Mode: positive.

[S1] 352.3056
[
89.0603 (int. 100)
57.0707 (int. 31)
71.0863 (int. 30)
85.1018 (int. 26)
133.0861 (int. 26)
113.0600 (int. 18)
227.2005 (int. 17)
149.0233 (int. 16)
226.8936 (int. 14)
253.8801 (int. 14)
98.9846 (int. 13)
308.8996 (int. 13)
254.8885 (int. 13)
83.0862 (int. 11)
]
By mass alone: 113.0600 C6H9O2+, 89.0603 C4H9O2+, 85.1018 C6H13+, 83.0862 C6H11+, 71.0863 C5H11+. Commonly read as 89.0603 (polyethylene glycol unit), though other structures fit. It comes off at 1468 s.

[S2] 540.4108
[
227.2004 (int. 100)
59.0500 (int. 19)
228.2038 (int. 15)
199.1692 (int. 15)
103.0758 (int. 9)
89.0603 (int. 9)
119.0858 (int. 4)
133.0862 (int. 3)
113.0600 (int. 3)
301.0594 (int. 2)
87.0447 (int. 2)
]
By mass alone: 103.0758 C5H11O2+, 89.0603 C4H9O2+, 59.0500 C3H7O+. It comes off at 1468 s.

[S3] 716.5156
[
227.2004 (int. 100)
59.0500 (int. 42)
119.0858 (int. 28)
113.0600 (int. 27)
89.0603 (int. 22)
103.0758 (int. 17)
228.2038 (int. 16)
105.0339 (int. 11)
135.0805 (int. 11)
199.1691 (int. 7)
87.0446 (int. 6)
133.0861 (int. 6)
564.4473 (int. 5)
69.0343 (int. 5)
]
By mass alone: 119.0858 C9H11+, 113.0600 C6H9O2+, 103.0758 C5H11O2+, 89.0603 C4H9O2+, 87.0446 C4H7O2+, 69.0343 C4H5O+, 59.0500 C3H7O+. Commonly read as 89.0603 (polyethylene glycol unit), though other structures fit. It comes off at 1468 s.

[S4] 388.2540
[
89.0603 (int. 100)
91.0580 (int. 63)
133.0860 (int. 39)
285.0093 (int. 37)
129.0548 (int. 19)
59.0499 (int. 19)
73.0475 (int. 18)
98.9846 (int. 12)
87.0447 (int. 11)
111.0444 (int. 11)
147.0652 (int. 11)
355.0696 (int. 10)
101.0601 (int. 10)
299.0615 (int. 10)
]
By mass alone: 111.0444 C6H7O2+, 101.0601 C5H9O2+, 89.0603 C4H9O2+, 87.0447 C4H7O2+, 59.0499 C3H7O+. Commonly read as 89.0603 (polyethylene glycol unit), though other structures fit. It comes off at 1469 s.

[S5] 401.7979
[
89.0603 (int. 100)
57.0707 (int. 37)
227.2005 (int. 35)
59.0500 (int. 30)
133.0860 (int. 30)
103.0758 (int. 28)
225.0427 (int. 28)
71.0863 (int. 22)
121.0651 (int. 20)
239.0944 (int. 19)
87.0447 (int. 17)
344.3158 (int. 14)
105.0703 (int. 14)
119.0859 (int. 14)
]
By mass alone: 121.0651 C8H9O+, 119.0859 C9H11+, 105.0703 C8H9+, 103.0758 C5H11O2+, 89.0603 C4H9O2+, 87.0447 C4H7O2+, 71.0863 C5H11+, 59.0500 C3H7O+. Commonly read as 89.0603 (polyethylene glycol unit), though other structures fit. It comes off at 1470 s.

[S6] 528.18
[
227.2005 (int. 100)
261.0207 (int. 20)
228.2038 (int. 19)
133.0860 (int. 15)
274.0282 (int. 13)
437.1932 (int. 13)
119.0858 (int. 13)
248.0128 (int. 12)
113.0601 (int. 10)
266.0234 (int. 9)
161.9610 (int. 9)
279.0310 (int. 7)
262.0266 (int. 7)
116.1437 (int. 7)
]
By mass alone: 119.0858 C9H11+, 116.1437 C7H18N+, 113.0601 C6H9O2+. It comes off at 1470 s.

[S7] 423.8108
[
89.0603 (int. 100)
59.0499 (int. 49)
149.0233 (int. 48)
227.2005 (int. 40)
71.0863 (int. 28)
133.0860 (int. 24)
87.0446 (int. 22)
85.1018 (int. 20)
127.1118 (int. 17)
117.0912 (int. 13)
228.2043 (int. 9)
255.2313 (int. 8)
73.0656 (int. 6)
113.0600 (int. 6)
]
By mass alone: 117.0912 C6H13O2+, 113.0600 C6H9O2+, 89.0603 C4H9O2+, 87.0446 C4H7O2+, 85.1018 C6H13+, 73.0656 C4H9O+, 71.0863 C5H11+, 59.0499 C3H7O+. Commonly read as 89.0603 (polyethylene glycol unit), though other structures fit. It comes off at 1471 s.

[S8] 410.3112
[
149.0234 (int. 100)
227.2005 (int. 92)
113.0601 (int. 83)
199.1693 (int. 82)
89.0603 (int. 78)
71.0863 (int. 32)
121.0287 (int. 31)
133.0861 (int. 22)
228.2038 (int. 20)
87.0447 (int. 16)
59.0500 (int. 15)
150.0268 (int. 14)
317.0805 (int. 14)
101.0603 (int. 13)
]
By mass alone: 113.0601 C6H9O2+, 101.0603 C5H9O2+, 89.0603 C4H9O2+, 87.0447 C4H7O2+, 71.0863 C5H11+, 59.0500 C3H7O+. Commonly read as 89.0603 (polyethylene glycol unit), though other structures fit. It comes off at 1471 s.

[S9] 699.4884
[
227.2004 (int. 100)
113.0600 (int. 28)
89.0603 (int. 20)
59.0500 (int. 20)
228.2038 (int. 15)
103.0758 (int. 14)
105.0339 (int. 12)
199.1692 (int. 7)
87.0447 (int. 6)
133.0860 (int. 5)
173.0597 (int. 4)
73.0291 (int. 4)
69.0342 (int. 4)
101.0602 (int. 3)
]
By mass alone: 113.0600 C6H9O2+, 103.0758 C5H11O2+, 89.0603 C4H9O2+, 87.0447 C4H7O2+, 59.0500 C3H7O+. Commonly read as 89.0603 (polyethylene glycol unit), though other structures fit. It comes off at 1472 s.

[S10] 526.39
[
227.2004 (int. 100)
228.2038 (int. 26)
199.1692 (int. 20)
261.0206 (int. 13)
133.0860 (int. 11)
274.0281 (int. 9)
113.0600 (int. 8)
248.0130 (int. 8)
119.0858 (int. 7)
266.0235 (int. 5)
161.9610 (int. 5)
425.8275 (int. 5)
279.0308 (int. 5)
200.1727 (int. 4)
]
By mass alone: 119.0858 C9H11+, 113.0600 C6H9O2+. It comes off at 1472 s.

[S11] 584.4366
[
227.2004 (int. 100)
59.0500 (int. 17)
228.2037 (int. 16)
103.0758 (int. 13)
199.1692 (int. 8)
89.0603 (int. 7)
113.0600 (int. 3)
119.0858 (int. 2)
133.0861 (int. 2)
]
By mass alone: 103.0758 C5H11O2+, 89.0603 C4H9O2+, 59.0500 C3H7O+. It comes off at 1472 s.

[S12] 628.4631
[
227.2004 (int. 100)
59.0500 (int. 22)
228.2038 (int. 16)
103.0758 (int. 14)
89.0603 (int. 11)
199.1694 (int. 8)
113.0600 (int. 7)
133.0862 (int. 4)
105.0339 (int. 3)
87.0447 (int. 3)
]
By mass alone: 113.0600 C6H9O2+, 103.0758 C5H11O2+, 89.0603 C4H9O2+, 59.0500 C3H7O+. It comes off at 1472 s.

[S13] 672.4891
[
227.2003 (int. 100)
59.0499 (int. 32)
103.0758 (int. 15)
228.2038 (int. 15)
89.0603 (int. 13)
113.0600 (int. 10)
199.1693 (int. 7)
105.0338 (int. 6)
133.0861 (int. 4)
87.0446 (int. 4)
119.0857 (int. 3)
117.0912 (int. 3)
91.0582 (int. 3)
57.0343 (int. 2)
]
By mass alone: 113.0600 C6H9O2+, 103.0758 C5H11O2+, 89.0603 C4H9O2+, 59.0499 C3H7O+. It comes off at 1472 s.

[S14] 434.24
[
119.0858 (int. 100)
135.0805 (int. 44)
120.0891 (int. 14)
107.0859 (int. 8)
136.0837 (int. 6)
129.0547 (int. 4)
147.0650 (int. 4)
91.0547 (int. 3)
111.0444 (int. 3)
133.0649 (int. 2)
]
By mass alone: 119.0858 C9H11+, 107.0859 C8H11+. It comes off at 1472 s.

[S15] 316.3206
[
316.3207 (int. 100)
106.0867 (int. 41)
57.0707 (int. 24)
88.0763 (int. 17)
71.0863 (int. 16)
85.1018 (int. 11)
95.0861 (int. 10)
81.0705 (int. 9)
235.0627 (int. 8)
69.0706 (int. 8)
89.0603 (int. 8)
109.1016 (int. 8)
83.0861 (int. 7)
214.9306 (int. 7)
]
By mass alone: 109.1016 C8H13+, 106.0867 C4H12NO2+, 95.0861 C7H11+, 89.0603 C4H9O2+, 88.0763 C4H10NO+, 85.1018 C6H13+, 83.0861 C6H11+, 81.0705 C6H9+, 71.0863 C5H11+, 69.0706 C5H9+. Commonly read as 89.0603 (polyethylene glycol unit), though other structures fit. It comes off at 1473 s.

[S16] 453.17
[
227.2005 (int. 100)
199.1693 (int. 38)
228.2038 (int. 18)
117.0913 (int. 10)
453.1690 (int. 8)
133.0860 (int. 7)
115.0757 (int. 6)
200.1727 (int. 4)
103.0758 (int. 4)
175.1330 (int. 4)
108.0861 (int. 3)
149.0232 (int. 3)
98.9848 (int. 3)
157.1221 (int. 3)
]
By mass alone: 117.0913 C6H13O2+, 115.0757 C6H11O2+. It comes off at 1473 s.

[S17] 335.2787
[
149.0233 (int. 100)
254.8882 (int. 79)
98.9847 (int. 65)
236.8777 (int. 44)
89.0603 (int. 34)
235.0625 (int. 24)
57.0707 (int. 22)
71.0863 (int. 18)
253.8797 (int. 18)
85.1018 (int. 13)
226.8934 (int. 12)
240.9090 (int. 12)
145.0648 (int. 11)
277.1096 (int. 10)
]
By mass alone: 89.0603 C4H9O2+, 85.1018 C6H13+, 71.0863 C5H11+, 57.0707 C4H9+. Commonly read as 89.0603 (polyethylene glycol unit), though other structures fit. It comes off at 1473 s.

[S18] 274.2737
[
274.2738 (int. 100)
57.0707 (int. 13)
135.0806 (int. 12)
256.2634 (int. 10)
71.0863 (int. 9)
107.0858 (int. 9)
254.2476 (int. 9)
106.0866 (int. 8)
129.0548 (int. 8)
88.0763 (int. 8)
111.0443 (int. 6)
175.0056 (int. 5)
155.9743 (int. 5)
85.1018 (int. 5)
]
By mass alone: 106.0866 C4H12NO2+, 88.0763 C4H10NO+, 85.1018 C6H13+, 71.0863 C5H11+. It comes off at 1473 s.

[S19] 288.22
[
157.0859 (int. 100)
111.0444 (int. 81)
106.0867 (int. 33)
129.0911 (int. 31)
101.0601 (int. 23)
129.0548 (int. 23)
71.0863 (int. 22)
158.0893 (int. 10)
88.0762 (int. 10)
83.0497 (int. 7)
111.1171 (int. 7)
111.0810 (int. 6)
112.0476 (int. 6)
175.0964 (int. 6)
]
By mass alone: 111.1171 C8H15+, 88.0762 C4H10NO+, 83.0497 C5H7O+, 71.0863 C5H11+. It comes off at 1473 s.

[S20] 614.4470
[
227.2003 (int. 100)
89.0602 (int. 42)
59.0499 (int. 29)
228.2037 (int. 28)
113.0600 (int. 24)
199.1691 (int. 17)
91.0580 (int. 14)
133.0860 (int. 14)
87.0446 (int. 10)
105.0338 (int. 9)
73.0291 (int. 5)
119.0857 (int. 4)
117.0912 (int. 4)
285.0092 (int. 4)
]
By mass alone: 113.0600 C6H9O2+, 89.0602 C4H9O2+, 87.0446 C4H7O2+, 59.0499 C3H7O+. Commonly read as 89.0602 (polyethylene glycol unit), though other structures fit. It comes off at 1474 s.

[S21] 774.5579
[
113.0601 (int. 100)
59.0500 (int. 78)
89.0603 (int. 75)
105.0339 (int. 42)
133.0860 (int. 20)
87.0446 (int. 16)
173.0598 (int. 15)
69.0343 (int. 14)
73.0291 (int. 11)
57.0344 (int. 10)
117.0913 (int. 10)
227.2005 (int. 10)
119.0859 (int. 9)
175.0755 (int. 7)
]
By mass alone: 119.0859 C9H11+, 117.0913 C6H13O2+, 113.0601 C6H9O2+, 89.0603 C4H9O2+, 87.0446 C4H7O2+, 73.0291 C3H5O2+, 69.0343 C4H5O+, 59.0500 C3H7O+. Commonly read as 89.0603 (polyethylene glycol unit), though other structures fit. It comes off at 1474 s.

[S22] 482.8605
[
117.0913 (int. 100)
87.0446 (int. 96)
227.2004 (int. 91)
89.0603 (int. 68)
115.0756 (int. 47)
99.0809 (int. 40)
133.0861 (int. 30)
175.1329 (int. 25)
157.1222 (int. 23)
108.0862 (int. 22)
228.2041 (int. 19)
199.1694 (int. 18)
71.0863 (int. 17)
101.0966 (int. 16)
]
By mass alone: 117.0913 C6H13O2+, 115.0756 C6H11O2+, 101.0966 C6H13O+, 99.0809 C6H11O+, 89.0603 C4H9O2+, 87.0446 C4H7O2+, 71.0863 C5H11+. Commonly read as 89.0603 (polyethylene glycol unit), though other structures fit. It comes off at 1475 s.

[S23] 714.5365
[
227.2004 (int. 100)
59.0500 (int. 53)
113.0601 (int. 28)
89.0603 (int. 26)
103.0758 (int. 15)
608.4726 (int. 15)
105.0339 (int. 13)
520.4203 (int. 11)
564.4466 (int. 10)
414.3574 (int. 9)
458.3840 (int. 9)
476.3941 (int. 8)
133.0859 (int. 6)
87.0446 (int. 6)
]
By mass alone: 113.0601 C6H9O2+, 103.0758 C5H11O2+, 89.0603 C4H9O2+, 87.0446 C4H7O2+, 59.0500 C3H7O+. Commonly read as 89.0603 (polyethylene glycol unit), though other structures fit. It comes off at 1475 s.

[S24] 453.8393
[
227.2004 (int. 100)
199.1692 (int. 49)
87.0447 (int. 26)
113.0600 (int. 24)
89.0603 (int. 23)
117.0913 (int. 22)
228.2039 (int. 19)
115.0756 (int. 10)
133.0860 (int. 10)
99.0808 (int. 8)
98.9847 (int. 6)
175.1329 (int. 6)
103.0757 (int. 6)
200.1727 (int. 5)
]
By mass alone: 117.0913 C6H13O2+, 115.0756 C6H11O2+, 113.0600 C6H9O2+, 103.0757 C5H11O2+, 99.0808 C6H11O+, 89.0603 C4H9O2+, 87.0447 C4H7O2+. Commonly read as 89.0603 (polyethylene glycol unit), though other structures fit. It comes off at 1477 s.

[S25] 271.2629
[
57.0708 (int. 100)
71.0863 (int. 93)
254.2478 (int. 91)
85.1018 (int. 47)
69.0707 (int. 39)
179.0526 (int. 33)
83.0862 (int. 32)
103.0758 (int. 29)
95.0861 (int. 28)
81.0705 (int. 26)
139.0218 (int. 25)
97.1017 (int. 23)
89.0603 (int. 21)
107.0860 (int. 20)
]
By mass alone: 103.0758 C5H11O2+, 97.1017 C7H13+, 89.0603 C4H9O2+, 85.1018 C6H13+, 83.0862 C6H11+, 71.0863 C5H11+, 69.0707 C5H9+. Commonly read as 89.0603 (polyethylene glycol unit), though other structures fit. It comes off at 1477 s.

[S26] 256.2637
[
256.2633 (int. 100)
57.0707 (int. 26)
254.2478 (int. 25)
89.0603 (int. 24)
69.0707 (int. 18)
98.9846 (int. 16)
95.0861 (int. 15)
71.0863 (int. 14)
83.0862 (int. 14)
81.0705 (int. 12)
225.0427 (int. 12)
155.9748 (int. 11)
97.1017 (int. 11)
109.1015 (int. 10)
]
By mass alone: 97.1017 C7H13+, 83.0862 C6H11+, 71.0863 C5H11+, 69.0707 C5H9+. It comes off at 1479 s.

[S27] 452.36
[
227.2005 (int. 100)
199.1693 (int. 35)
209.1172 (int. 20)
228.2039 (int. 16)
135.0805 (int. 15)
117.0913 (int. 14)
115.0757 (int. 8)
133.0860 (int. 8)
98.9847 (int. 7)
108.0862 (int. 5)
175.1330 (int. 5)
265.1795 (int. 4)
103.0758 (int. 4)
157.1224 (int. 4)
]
By mass alone: 117.0913 C6H13O2+, 115.0757 C6H11O2+. It comes off at 1479 s.

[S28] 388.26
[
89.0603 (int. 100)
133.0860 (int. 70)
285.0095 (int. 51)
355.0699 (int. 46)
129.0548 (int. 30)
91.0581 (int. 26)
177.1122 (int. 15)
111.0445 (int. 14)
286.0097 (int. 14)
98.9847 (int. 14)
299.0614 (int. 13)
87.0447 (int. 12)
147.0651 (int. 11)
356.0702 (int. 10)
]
By mass alone: 129.0548 C6H9O3+, 111.0445 C6H7O2+, 89.0603 C4H9O2+, 87.0447 C4H7O2+. Commonly read as 89.0603 (polyethylene glycol unit), though other structures fit. It comes off at 1480 s.

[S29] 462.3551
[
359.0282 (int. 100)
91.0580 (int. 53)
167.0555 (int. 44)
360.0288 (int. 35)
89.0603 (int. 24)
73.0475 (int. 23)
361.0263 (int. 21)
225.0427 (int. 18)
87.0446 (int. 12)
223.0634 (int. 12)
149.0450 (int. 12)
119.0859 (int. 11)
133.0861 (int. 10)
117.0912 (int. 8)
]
By mass alone: 149.0450 C5H9O5+, 119.0859 C9H11+, 117.0912 C6H13O2+, 89.0603 C4H9O2+, 87.0446 C4H7O2+. Commonly read as 89.0603 (polyethylene glycol unit), though other structures fit. It comes off at 1480 s.

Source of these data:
Species: Theonella swinhoei
Acquired on: Q Exactive
Strain: yellow chemotype
Material: whole sponge
Data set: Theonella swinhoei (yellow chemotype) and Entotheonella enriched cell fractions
